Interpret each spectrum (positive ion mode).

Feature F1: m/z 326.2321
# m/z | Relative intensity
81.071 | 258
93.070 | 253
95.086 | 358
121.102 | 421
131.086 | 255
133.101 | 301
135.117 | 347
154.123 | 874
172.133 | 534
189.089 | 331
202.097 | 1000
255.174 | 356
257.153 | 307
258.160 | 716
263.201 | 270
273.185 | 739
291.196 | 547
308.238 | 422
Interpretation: The ion is C18H32NO4+. Retention 8.0 min.
Peak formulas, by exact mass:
  81.071 C6H9+
  93.070 C7H9+
  95.086 C7H11+
  121.102 C9H13+
  131.086 C10H11+
  133.101 C10H13+
  135.117 C10H15+
  154.123 C9H16NO+
  172.133 C9H18NO2+
  263.201 C17H27O2+ loss of CH5NO2
  273.185 C18H25O2+ loss of 2 H2O + NH3
  291.196 C18H27O3+ loss of H2O + NH3

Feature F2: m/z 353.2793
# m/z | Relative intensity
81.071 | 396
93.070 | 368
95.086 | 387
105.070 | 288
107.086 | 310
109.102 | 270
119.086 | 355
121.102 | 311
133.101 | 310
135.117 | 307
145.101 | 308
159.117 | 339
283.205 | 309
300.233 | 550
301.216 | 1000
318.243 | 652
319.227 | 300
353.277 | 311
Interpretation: Losses from the precursor: H2O + NH3 to 318.243. Low-mass fragments fit 135.117 C10H15+, 133.101 C10H13+, 121.102 C9H13+, 119.086 C9H11+, 109.102 C8H13+, 107.086 C8H11+, 105.070 C8H9+, 95.086 C7H11+, 93.070 C7H9+, 81.071 C6H9+. No formula scored well. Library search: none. Retention 8.0 min.

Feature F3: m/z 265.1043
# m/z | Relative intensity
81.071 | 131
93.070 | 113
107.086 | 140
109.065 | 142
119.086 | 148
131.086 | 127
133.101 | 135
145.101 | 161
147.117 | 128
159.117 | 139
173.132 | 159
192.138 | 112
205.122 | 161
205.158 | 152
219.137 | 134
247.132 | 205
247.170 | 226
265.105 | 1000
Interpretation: Best ion formula, uncertain: C12H18NaO5+. Retention 8.1 min.
Peak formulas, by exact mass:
  81.071 C6H9+
  93.070 C7H9+
  107.086 C8H11+
  109.065 C7H9O+
  119.086 C9H11+
  131.086 C10H11+
  133.101 C10H13+
  145.101 C11H13+
  147.117 C11H15+
  265.105 C12H18NaO5+ (precursor)

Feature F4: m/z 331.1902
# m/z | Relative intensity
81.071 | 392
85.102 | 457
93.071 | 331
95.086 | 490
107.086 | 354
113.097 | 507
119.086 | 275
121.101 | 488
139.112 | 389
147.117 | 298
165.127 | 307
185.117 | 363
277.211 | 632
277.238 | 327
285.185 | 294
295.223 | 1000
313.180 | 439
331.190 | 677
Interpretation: The ion is C20H27O4+. Retention 8.2 min.
Peak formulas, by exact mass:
  81.071 C6H9+
  85.102 C6H13+
  93.071 C7H9+
  95.086 C7H11+
  107.086 C8H11+
  113.097 C7H13O+
  119.086 C9H11+
  121.101 C9H13+
  139.112 C9H15O+
  147.117 C11H15+
  165.127 C11H17O+
  185.117 C10H17O3+
  285.185 C19H25O2+ loss of CH2O2
  313.180 C20H25O3+ loss of H2O
  331.190 C20H27O4+ (precursor)

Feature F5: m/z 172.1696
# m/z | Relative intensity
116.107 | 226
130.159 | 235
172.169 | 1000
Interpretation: Likely formula C10H21NO ([M+H]+, ion C10H22NO+). Retention 8.2 min.
Peak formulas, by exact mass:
  116.107 C6H14NO+ loss of C4H8
  130.159 C8H20N+ loss of C2H2O
  172.169 C10H22NO+ (precursor)
Ranked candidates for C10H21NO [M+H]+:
  N,N-Dibutylacetamide, CCCCN(CCCC)C(C)=O (0.39)
  none of these (0.61)

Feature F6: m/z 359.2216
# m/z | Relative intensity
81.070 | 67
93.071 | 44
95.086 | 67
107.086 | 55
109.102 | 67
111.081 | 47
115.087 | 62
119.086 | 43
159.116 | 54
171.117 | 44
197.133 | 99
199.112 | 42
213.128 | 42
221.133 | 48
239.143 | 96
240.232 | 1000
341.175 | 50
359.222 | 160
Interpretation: The ion is C22H31O4+. Some main peaks are unassigned, so the spectrum may be mixed. Retention 8.3 min.

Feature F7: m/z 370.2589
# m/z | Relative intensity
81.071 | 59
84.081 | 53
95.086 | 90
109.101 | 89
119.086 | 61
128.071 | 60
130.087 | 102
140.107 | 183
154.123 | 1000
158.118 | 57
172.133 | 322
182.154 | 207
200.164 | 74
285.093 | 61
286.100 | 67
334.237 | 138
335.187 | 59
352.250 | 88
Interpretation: Best ion formula, uncertain: C20H36NO5+. A better scan would help confirm this. Retention 8.3 min.
Peak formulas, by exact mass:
  81.071 C6H9+
  84.081 C5H10N+
  95.086 C7H11+
  109.101 C8H13+
  119.086 C9H11+
  128.071 C6H10NO2+
  130.087 C6H12NO2+
  140.107 C8H14NO+
  154.123 C9H16NO+
  158.118 C8H16NO2+
  172.133 C9H18NO2+
  182.154 C11H20NO+
  200.164 C11H22NO2+
  352.250 C20H34NO4+ loss of H2O

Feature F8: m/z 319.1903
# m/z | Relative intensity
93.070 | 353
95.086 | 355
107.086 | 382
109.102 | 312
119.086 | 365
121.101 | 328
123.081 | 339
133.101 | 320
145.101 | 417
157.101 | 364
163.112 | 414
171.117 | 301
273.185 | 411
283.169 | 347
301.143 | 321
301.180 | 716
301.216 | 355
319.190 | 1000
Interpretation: The ion is C19H27O4+. Retention 8.3 min.
Peak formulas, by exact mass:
  93.070 C7H9+
  95.086 C7H11+
  107.086 C8H11+
  109.102 C8H13+
  119.086 C9H11+
  121.101 C9H13+
  123.081 C8H11O+
  133.101 C10H13+
  145.101 C11H13+
  157.101 C12H13+
  163.112 C11H15O+
  171.117 C13H15+
  273.185 C18H25O2+ loss of CH2O2
  283.169 C19H23O2+ loss of 2 H2O
  319.190 C19H27O4+ (precursor)

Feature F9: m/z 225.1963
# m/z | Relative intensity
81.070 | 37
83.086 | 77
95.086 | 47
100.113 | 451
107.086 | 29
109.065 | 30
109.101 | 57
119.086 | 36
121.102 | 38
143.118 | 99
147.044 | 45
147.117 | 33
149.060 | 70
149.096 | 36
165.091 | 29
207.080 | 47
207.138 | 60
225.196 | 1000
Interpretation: [M+H]+ of C13H24N2O; best candidate, uncertain: Dicyclohexylurea, O=C(NC1CCCCC1)NC1CCCCC1. Retention 8.3 min.
Peak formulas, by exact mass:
  81.070 C6H9+
  83.086 C6H11+
  95.086 C7H11+
  100.113 C6H14N+
  107.086 C8H11+
  109.065 C7H9O+
  109.101 C8H13+
  119.086 C9H11+
  121.102 C9H13+
  143.118 C7H15N2O+ loss of C6H10
  147.117 C11H15+ loss of C2H10N2O
  225.196 C13H25N2O+ (precursor)
Ranked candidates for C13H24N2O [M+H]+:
  Dicyclohexylurea, O=C(NC1CCCCC1)NC1CCCCC1 (0.69)
  none of these (0.31)

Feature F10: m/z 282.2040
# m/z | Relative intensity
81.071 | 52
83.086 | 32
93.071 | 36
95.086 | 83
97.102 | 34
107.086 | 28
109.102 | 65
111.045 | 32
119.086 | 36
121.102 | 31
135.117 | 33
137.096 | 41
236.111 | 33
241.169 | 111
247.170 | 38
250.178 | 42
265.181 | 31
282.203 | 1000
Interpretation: Losses from the precursor: CH4O to 250.178. Low-mass fragments fit 97.102 C7H13+, 83.086 C6H11+, 81.071 C6H9+. No formula scored well. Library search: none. Retention 8.4 min.

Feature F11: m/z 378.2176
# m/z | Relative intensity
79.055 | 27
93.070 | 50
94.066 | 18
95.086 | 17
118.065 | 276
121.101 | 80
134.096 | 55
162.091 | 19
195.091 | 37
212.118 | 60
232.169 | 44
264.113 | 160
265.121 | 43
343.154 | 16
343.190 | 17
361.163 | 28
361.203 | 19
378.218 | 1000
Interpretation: Best ion formula, uncertain: C23H28N3O2+. Retention 8.5 min.
Peak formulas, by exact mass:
  79.055 C6H7+
  93.070 C7H9+
  94.066 C6H8N+
  95.086 C7H11+
  118.065 C8H8N+
  121.101 C9H13+
  134.096 C9H12N+
  162.091 C10H12NO+
  195.091 C13H11N2+
  212.118 C13H14N3+
  264.113 C16H14N3O+
  265.121 C16H15N3O+•
  378.218 C23H28N3O2+ (precursor)

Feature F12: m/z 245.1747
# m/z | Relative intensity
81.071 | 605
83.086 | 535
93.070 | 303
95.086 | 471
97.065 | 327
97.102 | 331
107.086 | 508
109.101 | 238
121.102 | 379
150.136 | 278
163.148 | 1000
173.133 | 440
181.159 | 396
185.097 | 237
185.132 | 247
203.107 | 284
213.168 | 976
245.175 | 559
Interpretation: Tentatively Brassylic acid, O=C(O)CCCCCCCCCCCC(=O)O or a related isomer (C13H24O4, [M+H]+). Retention 8.5 min.
Peak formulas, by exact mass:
  81.071 C6H9+
  83.086 C6H11+
  93.070 C7H9+
  95.086 C7H11+
  97.065 C6H9O+
  97.102 C7H13+
  107.086 C8H11+
  109.101 C8H13+
  121.102 C9H13+
  163.148 C12H19+ loss of CH6O4
  173.133 C13H17+ loss of H8O4
  181.159 C12H21O+ loss of CH2O2 + H2O
  245.175 C13H25O4+ (precursor)
Ranked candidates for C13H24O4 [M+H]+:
  Brassylic acid, O=C(O)CCCCCCCCCCCC(=O)O (0.59)
  none of these (0.41)

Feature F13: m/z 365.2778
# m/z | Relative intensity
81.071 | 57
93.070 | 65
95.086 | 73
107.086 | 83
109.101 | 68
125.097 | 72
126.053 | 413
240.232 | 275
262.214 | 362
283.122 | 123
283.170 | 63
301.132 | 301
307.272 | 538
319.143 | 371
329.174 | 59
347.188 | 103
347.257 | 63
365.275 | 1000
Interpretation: Low-mass fragments fit 125.097 C8H13O+, 109.101 C8H13+, 107.086 C8H11+, 95.086 C7H11+, 93.070 C7H9+, 81.071 C6H9+. No formula scored well. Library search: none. Retention 8.5 min.

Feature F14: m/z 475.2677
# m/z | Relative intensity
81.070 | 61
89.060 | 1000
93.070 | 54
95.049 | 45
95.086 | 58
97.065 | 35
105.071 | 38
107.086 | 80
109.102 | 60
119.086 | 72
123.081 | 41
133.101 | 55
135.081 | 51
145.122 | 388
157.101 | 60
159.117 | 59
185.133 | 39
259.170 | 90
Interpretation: Candidate ion formulas, none certain: C27H39O7+ (score 0.74, explains 88%). If C27H39O7+: fragments: 259.170 C17H23O2+, 159.117 C12H15+, 157.101 C12H13+, 145.122 C8H17O2+, 135.081 C9H11O+, 133.101 C10H13+, 123.081 C8H11O+, 119.086 C9H11+, 109.102 C8H13+, 107.086 C8H11+, 95.086 C7H11+, 95.049 C6H7O+, 93.070 C7H9+, 81.070 C6H9+. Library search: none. Retention 8.5 min.

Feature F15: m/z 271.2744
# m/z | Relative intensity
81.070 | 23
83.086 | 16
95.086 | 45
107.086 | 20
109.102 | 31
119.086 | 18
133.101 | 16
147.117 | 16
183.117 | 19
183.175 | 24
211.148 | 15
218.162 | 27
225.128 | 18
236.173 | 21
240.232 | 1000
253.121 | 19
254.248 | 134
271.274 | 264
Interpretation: Tentatively N-[3-(methylamino)propyl]dodecanamide, CCCCCCCCCCCC(=O)NCCCNC or a related isomer (C16H34N2O, [M+H]+). Retention 8.6 min.
Peak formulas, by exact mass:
  95.086 C7H11+
  240.232 C15H30NO+ loss of CH5N
  254.248 C16H32NO+ loss of NH3
  271.274 C16H35N2O+ (precursor)
Ranked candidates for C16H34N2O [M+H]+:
  N-[3-(methylamino)propyl]dodecanamide, CCCCCCCCCCCC(=O)NCCCNC (0.64)
  none of these (0.36)

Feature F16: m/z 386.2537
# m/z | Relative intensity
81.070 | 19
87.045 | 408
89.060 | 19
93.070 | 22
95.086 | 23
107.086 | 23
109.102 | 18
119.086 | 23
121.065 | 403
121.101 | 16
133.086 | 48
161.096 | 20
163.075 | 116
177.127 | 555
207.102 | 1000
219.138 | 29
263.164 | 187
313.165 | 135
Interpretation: [M+NH4]+ of C20H32O6, probably Cc1cc(CCC(=O)OCCOCCOCCO)cc(C(C)(C)C)c1O. Likely class: Benzene and substituted derivatives. Retention 8.6 min.
Peak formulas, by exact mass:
  87.045 C4H7O2+
  121.065 C8H9O+
  133.086 C6H13O3+ from *CCOCCOCCO
  163.075 C10H11O2+
  177.127 C12H17O+ from *Cc1cc(C)c(O)c(C(C)(C)C)c1
  207.102 C12H15O3+
  313.165 C16H25O6+ from *c1cc(CCC(=O)OCCOCCOCCO)cc(C)c1O
Ranked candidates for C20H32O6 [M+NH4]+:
  Cc1cc(CCC(=O)OCCOCCOCCO)cc(C(C)(C)C)c1O (0.80)
  none of these (0.20)

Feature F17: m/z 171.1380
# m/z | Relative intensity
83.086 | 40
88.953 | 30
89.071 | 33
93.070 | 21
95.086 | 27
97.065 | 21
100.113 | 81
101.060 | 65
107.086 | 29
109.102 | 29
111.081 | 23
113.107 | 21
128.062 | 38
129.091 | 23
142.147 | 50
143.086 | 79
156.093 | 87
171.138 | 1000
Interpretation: Likely formula C10H18O2 ([M+H]+, ion C10H19O2+). Retention 8.6 min.

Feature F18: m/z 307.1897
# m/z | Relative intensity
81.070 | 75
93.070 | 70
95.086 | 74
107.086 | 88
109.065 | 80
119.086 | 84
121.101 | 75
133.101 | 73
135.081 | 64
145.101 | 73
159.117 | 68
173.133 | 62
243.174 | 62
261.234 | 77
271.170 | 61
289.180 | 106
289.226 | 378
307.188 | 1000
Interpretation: Losses from the precursor: H2O to 289.180, 2 H2O to 271.170, CH2O2 + H2O to 243.174. Low-mass fragments fit 173.133 C13H17+, 159.117 C12H15+, 145.101 C11H13+, 135.081 C9H11O+, 133.101 C10H13+, 121.101 C9H13+, 119.086 C9H11+, 109.065 C7H9O+, 107.086 C8H11+, 95.086 C7H11+, 93.070 C7H9+, 81.070 C6H9+. No formula scored well. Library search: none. Retention 8.6 min.

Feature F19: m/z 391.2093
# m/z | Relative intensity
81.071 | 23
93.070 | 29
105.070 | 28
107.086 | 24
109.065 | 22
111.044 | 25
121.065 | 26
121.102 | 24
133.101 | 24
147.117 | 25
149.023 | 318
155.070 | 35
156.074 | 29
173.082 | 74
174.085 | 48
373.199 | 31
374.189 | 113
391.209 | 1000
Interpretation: Best ion formula, uncertain: C20H32NaO6+. Retention 8.7 min.
Peak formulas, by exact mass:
  81.071 C6H9+
  93.070 C7H9+
  105.070 C8H9+
  107.086 C8H11+
  109.065 C7H9O+
  111.044 C6H7O2+
  121.065 C8H9O+
  121.102 C9H13+
  133.101 C10H13+
  147.117 C11H15+
  149.023 C8H5O3+
  155.070 C8H11O3+
  173.082 C8H13O4+
  373.199 C20H30NaO5+ loss of H2O
  391.209 C20H32NaO6+ (precursor)

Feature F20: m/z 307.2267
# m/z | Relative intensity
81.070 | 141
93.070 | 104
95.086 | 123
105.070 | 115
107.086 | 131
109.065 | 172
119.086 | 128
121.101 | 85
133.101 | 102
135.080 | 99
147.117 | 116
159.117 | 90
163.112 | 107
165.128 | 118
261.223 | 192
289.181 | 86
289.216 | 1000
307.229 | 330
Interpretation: The ion is C19H31O3+. Retention 8.7 min.
Peak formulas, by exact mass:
  81.070 C6H9+
  93.070 C7H9+
  95.086 C7H11+
  105.070 C8H9+
  107.086 C8H11+
  109.065 C7H9O+
  119.086 C9H11+
  121.101 C9H13+
  133.101 C10H13+
  135.080 C9H11O+
  147.117 C11H15+
  159.117 C12H15+
  163.112 C11H15O+
  165.128 C11H17O+
  261.223 C18H29O+ loss of CH2O2
  307.229 C19H31O3+ (precursor)

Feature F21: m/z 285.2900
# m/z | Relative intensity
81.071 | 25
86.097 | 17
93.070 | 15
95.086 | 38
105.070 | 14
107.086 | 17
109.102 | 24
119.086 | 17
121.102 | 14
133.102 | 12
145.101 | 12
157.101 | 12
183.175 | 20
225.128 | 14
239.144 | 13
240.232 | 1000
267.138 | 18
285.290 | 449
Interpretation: [M+H]+ of C17H36N2O; probably N-[3-(Dimethylamino)propyl]dodecanamide, CCCCCCCCCCCC(=O)NCCCN(C)C or a near isomer. Retention 8.8 min.
Peak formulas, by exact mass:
  240.232 C15H30NO+ loss of C2H7N
  285.290 C17H37N2O+ (precursor)
Ranked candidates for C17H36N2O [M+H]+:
  N-[3-(Dimethylamino)propyl]dodecanamide, CCCCCCCCCCCC(=O)NCCCN(C)C (0.76)
  none of these (0.24)

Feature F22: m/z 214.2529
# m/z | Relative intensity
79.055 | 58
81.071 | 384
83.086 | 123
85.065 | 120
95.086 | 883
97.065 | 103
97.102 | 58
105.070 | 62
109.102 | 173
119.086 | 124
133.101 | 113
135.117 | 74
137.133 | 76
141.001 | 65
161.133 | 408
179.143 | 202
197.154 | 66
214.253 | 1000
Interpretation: Best ion formula, uncertain: C14H32N+. Retention 8.8 min.

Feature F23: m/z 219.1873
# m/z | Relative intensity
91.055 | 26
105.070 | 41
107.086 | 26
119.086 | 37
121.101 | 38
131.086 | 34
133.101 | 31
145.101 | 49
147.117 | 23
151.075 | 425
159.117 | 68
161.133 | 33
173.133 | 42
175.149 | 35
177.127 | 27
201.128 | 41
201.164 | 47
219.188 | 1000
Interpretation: Low-mass fragments fit 173.133 C13H17+, 161.133 C12H17+, 159.117 C12H15+, 147.117 C11H15+, 145.101 C11H13+, 133.101 C10H13+, 131.086 C10H11+, 121.101 C9H13+, 119.086 C9H11+, 107.086 C8H11+, 105.070 C8H9+, 91.055 C7H7+. No formula scored well. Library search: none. Retention 8.9 min.

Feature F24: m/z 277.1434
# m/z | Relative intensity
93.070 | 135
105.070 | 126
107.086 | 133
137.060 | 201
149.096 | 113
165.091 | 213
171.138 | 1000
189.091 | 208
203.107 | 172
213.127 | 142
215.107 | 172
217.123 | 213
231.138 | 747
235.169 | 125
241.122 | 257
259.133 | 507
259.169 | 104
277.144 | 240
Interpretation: The ion is C16H21O4+. Retention 8.9 min.
Peak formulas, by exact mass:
  93.070 C7H9+
  105.070 C8H9+
  107.086 C8H11+
  137.060 C8H9O2+
  149.096 C10H13O+
  165.091 C10H13O2+
  189.091 C12H13O2+ loss of C4H8O2
  203.107 C13H15O2+ loss of C3H6O2
  213.127 C15H17O+ loss of CH2O2 + H2O
  215.107 C14H15O2+ loss of C2H6O2
  217.123 C14H17O2+ loss of C2H4O2
  231.138 C15H19O2+ loss of CH2O2
  241.122 C16H17O2+ loss of 2 H2O
  259.133 C16H19O3+ loss of H2O
  277.144 C16H21O4+ (precursor)

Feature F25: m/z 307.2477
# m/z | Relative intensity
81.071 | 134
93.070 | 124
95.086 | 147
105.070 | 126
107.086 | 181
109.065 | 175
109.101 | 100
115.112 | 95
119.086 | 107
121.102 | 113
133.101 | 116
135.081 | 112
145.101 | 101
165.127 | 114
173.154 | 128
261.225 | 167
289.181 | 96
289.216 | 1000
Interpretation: Likely formula C16H34O5 ([M+H]+, ion C16H35O5+). Retention 8.9 min.
Peak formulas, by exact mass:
  81.071 C6H9+
  93.070 C7H9+
  95.086 C7H11+
  105.070 C8H9+
  107.086 C8H11+
  109.065 C7H9O+
  109.101 C8H13+
  115.112 C7H15O+
  119.086 C9H11+
  121.102 C9H13+
  133.101 C10H13+
  135.081 C9H11O+
  145.101 C11H13+
  165.127 C11H17O+
  173.154 C10H21O2+
Ranked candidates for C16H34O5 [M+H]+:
  CCCCOCC(C)OCC(C)OCC(C)OCC(C)O (0.23)
  2-[2-[2-(2-butoxypropoxy)propoxy]propoxy]propan-1-ol, CCCCOC(C)COC(C)COC(C)COC(C)CO (0.07)
  none of these (0.70)

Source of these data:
Source given for the study: environmental samples
Instrument: Q Exactive
Preparation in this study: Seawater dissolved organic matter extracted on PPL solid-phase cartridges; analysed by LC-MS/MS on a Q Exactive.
Setting: coastal survey (MBHUI)
Extract: PPL solid phase extraction
Material: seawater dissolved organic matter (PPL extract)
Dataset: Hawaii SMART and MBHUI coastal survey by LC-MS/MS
Tags: DOM, Hawaii, Non-targeted LC-MS/MS
MassIVE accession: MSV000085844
